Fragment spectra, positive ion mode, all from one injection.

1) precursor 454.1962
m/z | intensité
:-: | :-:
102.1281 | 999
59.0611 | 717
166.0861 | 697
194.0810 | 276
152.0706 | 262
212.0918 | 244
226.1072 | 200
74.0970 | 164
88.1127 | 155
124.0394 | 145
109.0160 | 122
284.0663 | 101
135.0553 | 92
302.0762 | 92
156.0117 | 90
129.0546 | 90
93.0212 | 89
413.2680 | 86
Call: Low-mass fragments fit 102.1281 C6H16N+, 88.1127 C5H14N+, 74.0970 C4H12N+, 59.0611 C2H7N2+. Candidate ion formulas, none certain: C24H28N3O6+ (score 0.40, explains 90%). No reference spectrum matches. RT = 0.8 min

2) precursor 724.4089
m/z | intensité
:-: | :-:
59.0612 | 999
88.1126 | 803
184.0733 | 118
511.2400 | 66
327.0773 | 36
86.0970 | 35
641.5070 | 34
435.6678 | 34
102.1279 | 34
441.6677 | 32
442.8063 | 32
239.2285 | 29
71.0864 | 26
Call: Low-mass fragments fit 88.1126 C5H14N+, 59.0612 C2H7N2+. No confident formula. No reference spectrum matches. RT = 10.6 min

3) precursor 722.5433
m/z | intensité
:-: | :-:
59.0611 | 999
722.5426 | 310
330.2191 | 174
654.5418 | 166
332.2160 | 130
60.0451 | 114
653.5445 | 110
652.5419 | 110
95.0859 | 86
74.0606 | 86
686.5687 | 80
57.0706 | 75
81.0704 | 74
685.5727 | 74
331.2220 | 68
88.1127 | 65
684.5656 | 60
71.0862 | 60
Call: Low-mass fragments fit 95.0859 C7H11+, 88.1127 C5H14N+, 81.0704 C6H9+, 74.0606 C3H8NO+, 71.0862 C5H11+, 60.0451 C2H6NO+, 59.0611 C2H7N2+, 57.0706 C4H9+. No confident formula. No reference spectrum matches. RT = 10.8 min

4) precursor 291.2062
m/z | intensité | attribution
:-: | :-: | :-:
126.1277 | 999 | C8H16N+
291.2062 | 360 | precursor
160.1118 | 324 | C11H14N+
142.1226 | 209 | C8H16NO+
59.0611 | 98 | C2H7N2+
106.0654 | 93 | C7H8N+
127.1312 | 54 | 
124.1121 | 27 | 
127.0155 | 26 | 
84.0813 | 21 | 
213.0518 | 20 | 
Call: Likely formula C17H26N2O2 ([M+H]+, ion C17H27N2O2+). (p = 0.78). RT = 0.8 min

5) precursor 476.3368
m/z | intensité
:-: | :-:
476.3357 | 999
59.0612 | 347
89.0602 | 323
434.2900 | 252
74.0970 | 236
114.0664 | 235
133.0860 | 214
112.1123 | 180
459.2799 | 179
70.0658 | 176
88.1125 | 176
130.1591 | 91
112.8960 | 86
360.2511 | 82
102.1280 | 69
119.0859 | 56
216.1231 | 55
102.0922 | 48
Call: Precursor loses C3H6 to 434.2900. Low-mass fragments fit 130.1591 C8H20N+, 119.0859 C9H11+, 112.1123 C7H14N+, 102.1280 C6H16N+, 102.0922 C5H12NO+, 89.0602 C4H9O2+, 88.1125 C5H14N+, 74.0970 C4H12N+, 70.0658 C4H8N+, 59.0612 C2H7N2+. No confident formula. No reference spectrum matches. RT = 0.7 min

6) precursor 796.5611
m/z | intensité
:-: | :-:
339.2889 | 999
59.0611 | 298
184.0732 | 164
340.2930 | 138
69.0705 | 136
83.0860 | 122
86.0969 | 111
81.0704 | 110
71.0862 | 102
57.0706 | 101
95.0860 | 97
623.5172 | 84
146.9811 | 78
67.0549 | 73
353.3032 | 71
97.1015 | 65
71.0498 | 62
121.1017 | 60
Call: Low-mass fragments fit 121.1017 C9H13+, 97.1015 C7H13+, 95.0860 C7H11+, 86.0969 C5H12N+, 83.0860 C6H11+, 81.0704 C6H9+, 71.0862 C5H11+, 71.0498 C4H7O+, 69.0705 C5H9+, 67.0549 C5H7+, 59.0611 C2H7N2+, 57.0706 C4H9+. No confident formula. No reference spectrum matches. RT = 10.8 min

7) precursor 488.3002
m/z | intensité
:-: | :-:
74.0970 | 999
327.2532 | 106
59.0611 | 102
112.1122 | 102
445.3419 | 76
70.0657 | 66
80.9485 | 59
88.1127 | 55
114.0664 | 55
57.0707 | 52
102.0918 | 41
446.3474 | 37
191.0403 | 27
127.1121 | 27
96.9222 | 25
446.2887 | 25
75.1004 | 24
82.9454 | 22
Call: Low-mass fragments fit 112.1122 C7H14N+, 88.1127 C5H14N+, 74.0970 C4H12N+, 70.0657 C4H8N+, 59.0611 C2H7N2+, 57.0707 C4H9+. No confident formula. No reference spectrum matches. RT = 0.7 min

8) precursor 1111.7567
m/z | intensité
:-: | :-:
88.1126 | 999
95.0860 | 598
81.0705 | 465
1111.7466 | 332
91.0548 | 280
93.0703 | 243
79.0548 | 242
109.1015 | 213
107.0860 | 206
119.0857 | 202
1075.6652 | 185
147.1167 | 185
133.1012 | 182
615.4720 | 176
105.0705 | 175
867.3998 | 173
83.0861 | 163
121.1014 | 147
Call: Low-mass fragments fit 147.1167 C11H15+, 133.1012 C10H13+, 121.1014 C9H13+, 119.0857 C9H11+, 109.1015 C8H13+, 107.0860 C8H11+, 105.0705 C8H9+, 95.0860 C7H11+, 93.0703 C7H9+, 91.0548 C7H7+, 88.1126 C5H14N+, 83.0861 C6H11+, 81.0705 C6H9+, 79.0548 C6H7+. No confident formula. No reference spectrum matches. RT = 11.4 min

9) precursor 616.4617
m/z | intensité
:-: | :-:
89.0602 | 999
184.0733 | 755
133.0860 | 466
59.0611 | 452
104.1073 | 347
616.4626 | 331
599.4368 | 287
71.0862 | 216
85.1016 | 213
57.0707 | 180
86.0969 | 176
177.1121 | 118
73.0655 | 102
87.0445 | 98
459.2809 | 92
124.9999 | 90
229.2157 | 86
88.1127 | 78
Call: Precursor loses NH3 to 599.4368. Low-mass fragments fit 104.1073 C5H14NO+, 89.0602 C4H9O2+, 88.1127 C5H14N+, 87.0445 C4H7O2+, 86.0969 C5H12N+, 85.1016 C6H13+, 73.0655 C4H9O+, 71.0862 C5H11+, 59.0611 C2H7N2+, 57.0707 C4H9+. No confident formula. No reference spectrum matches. RT = 1.1 min

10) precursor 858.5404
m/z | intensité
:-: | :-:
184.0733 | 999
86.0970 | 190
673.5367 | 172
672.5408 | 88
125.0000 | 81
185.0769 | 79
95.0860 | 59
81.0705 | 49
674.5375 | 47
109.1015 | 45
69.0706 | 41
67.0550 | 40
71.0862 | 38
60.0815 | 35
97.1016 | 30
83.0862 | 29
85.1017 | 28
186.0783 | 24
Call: Low-mass fragments fit 95.0860 C7H11+, 86.0970 C5H12N+. No confident formula. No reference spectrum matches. RT = 7.1 min

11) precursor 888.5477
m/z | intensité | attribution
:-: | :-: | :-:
184.0733 | 999 | 
86.0970 | 188 | C5H12N+
125.0000 | 103 | 
185.0769 | 80 | 
888.5490 | 74 | precursor
830.4981 | 66 | 
829.5686 | 21 | 
Call: Probably PC 40:6;O, C48H84NO9P, as [M+K]+. Another ion of the same compound would help confirm this. (p = 0.72). RT = 6.7 min

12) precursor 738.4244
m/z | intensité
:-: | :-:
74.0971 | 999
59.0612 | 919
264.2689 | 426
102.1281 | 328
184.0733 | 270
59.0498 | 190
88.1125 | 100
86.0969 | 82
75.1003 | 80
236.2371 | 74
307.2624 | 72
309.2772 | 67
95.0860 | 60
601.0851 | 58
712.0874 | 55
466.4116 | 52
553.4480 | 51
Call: Low-mass fragments fit 102.1281 C6H16N+, 95.0860 C7H11+, 88.1125 C5H14N+, 86.0969 C5H12N+, 74.0971 C4H12N+, 59.0612 C2H7N2+, 59.0498 C3H7O+. No confident formula. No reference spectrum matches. RT = 10.6 min

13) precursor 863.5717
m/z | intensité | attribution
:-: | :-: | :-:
184.0733 | 999 | 
86.0970 | 210 | C5H12N+
125.0000 | 115 | 
185.0770 | 84 | 
863.5668 | 48 | precursor
60.0816 | 41 | C3H10N+
Call: Best ion formula, uncertain: C42H85N2NaO12P+. Another ion of the same compound would help confirm this. (p = 0.59). RT = 5.3 min

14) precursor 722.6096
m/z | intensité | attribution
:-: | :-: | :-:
59.0612 | 999 | 
367.3356 | 632 | C27H43+
159.1167 | 340 | C12H15+
385.3463 | 325 | C27H45O+
81.0705 | 320 | C6H9+
95.0860 | 318 | C7H11+
369.3512 | 282 | C27H45+
147.1169 | 234 | C11H15+
133.1013 | 219 | C10H13+
105.0703 | 216 | C8H9+
109.1016 | 201 | C8H13+
161.1323 | 177 | C12H17+
69.0705 | 163 | C5H9+
107.0860 | 156 | C8H11+
145.1011 | 156 | C11H13+
88.1126 | 152 | 
135.1169 | 146 | C10H15+
83.0861 | 146 | C6H11+
Call: Best ion formula, uncertain: C47H80NO4+. (p = 0.84). RT = 11.3 min

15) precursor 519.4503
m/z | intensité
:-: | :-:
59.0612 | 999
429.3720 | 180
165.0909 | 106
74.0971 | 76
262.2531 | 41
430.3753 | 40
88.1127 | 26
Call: Candidate ion formulas, none certain: C32H59N2O3+ (score 0.80, explains 89%). If right, neutral C32H58N2O3, [M+H]+. Assuming C32H59N2O3+: peaks explained: 429.3720 C29H49O2+, 262.2531 C18H32N+, 165.0909 C10H13O2+, 74.0971 C4H12N+, 59.0612 C2H7N2+. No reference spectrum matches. RT = 7.3 min

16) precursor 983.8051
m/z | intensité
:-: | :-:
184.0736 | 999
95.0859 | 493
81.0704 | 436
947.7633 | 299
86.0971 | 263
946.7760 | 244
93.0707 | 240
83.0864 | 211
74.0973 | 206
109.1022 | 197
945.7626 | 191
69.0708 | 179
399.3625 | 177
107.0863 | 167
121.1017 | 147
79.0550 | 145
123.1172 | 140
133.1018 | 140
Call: Low-mass fragments fit 133.1018 C10H13+, 123.1172 C9H15+, 121.1017 C9H13+, 109.1022 C8H13+, 107.0863 C8H11+, 95.0859 C7H11+, 93.0707 C7H9+, 86.0971 C5H12N+, 83.0864 C6H11+, 81.0704 C6H9+, 79.0550 C6H7+, 74.0973 C4H12N+, 69.0708 C5H9+. No confident formula. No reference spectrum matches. RT = 11.2 min

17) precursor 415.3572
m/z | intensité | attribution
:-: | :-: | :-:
119.0857 | 999 | C9H11+
383.3304 | 448 | C27H43O+ loss of CH4O
365.3195 | 173 | C27H41+ loss of CH6O2
159.1168 | 138 | C12H15+
145.1012 | 124 | C11H13+
415.3578 | 112 | precursor
95.0860 | 101 | C7H11+
120.0891 | 98 | 
215.1426 | 92 | C15H19O+
384.3330 | 82 | 
105.0704 | 76 | C8H9+
59.0612 | 66 | 
229.1579 | 65 | C16H21O+
123.0809 | 62 | C8H11O+
197.1325 | 59 | C15H17+
157.1011 | 58 | C12H13+
93.0703 | 56 | C7H9+
155.1065 | 54 | C9H15O2+
Call: Likely formula C28H46O2 ([M+H]+, ion C28H47O2+). Likely class: Steroids and steroid derivatives. (p = 0.78). RT = 3.4 min.
Possible structures for C28H46O2 [M+H]+ (probability): COC1CCC2(C)C(=CC(=O)C3C2CCC2(C)C(C(C)CCCC(C)C)CCC32)C1 21%; C=C1CCC(O)CC1=CC=C1CCCC2(C)C1CC(OC)C2C(C)CCCC(C)C 7%; C=C1CCC(O)(OC)CC1=CC=C1CCCC2(C)C1CCC2C(C)CCCC(C)C 5%; none of these 67%

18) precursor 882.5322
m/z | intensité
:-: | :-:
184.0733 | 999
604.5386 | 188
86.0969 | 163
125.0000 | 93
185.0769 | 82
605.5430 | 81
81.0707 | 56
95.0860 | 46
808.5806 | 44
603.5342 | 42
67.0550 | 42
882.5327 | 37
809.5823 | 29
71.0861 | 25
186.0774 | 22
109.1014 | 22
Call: Low-mass fragments fit 86.0969 C5H12N+, 81.0707 C6H9+. No confident formula. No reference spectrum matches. RT = 7.4 min

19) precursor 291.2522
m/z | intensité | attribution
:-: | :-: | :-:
89.0602 | 999 | 
71.0862 | 319 | C5H11+
151.0964 | 318 | C6H15O4+
57.0707 | 271 | C4H9+
85.1017 | 251 | C6H13+
133.0860 | 174 | 
107.0704 | 45 | C4H11O3+
81.0704 | 24 | 
Call: [M+H]+ of C16H34O4; a weak lead is 2-[2-(2-decoxyethoxy)ethoxy]ethanol, CCCCCCCCCCOCCOCCOCCO or something close to it. Likely class: Organooxygen compounds. (p = 0.53). RT = 1.3 min.
Possible structures for C16H34O4 [M+H]+ (probability): 2-[2-(2-decoxyethoxy)ethoxy]ethanol, CCCCCCCCCCOCCOCCOCCO 53%; 2-[2-(2-decan-2-yloxyethoxy)ethoxy]ethanol, CCCCCCCCC(C)OCCOCCOCCO 4%; none of these 43%

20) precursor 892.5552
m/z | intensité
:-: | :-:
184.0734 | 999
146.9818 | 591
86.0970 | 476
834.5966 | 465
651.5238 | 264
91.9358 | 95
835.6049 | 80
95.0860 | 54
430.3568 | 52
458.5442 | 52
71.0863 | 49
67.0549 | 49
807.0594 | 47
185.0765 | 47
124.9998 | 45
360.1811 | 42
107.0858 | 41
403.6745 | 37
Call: Low-mass fragments fit 95.0860 C7H11+, 86.0970 C5H12N+. No confident formula. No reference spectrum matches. RT = 9.6 min

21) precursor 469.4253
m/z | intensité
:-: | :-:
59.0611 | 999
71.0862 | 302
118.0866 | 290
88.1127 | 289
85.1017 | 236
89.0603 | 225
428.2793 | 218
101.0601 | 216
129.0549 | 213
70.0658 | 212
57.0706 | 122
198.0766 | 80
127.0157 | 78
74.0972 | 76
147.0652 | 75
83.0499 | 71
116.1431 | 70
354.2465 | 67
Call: Low-mass fragments fit 118.0866 C5H12NO2+, 116.1431 C7H18N+, 89.0603 C4H9O2+, 88.1127 C5H14N+, 85.1017 C6H13+, 83.0499 C5H7O+, 74.0972 C4H12N+, 71.0862 C5H11+, 70.0658 C4H8N+, 59.0611 C2H7N2+, 57.0706 C4H9+. No confident formula. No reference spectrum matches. RT = 0.6 min

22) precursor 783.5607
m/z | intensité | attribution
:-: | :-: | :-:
184.0732 | 999 | 
185.0768 | 235 | 
86.0970 | 187 | C5H12N+
186.0777 | 123 | 
125.0000 | 107 | 
783.5621 | 51 | precursor
60.0816 | 38 | 
87.1003 | 36 | 
Call: Best ion formula, uncertain: C41H81N2NaO8P+. Another ion of the same compound would help confirm this. (p = 0.75). RT = 6.3 min

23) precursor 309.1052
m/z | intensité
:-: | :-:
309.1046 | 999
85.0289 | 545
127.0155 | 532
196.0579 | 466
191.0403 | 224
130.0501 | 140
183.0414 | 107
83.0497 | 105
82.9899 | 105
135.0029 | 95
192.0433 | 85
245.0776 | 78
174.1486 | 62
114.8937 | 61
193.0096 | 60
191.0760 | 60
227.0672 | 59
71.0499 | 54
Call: Low-mass fragments fit 130.0501 C5H8NO3+, 85.0289 C4H5O2+, 83.0497 C5H7O+, 71.0499 C4H7O+. No confident formula. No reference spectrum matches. RT = 0.7 min

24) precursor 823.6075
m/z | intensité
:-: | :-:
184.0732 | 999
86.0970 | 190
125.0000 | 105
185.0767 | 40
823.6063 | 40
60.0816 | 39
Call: Best ion formula, uncertain: C47H85NO8P+. RT = 6.7 min

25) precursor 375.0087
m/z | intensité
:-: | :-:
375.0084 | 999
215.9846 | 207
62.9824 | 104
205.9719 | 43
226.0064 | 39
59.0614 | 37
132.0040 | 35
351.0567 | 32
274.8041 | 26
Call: Reads as inorganic or metal-containing ion. (p = 0.65). RT = 2.9 min

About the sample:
Sample origin: Homo sapiens
Material: plasma
Extract: chloroform/methanol (2:1)
Title: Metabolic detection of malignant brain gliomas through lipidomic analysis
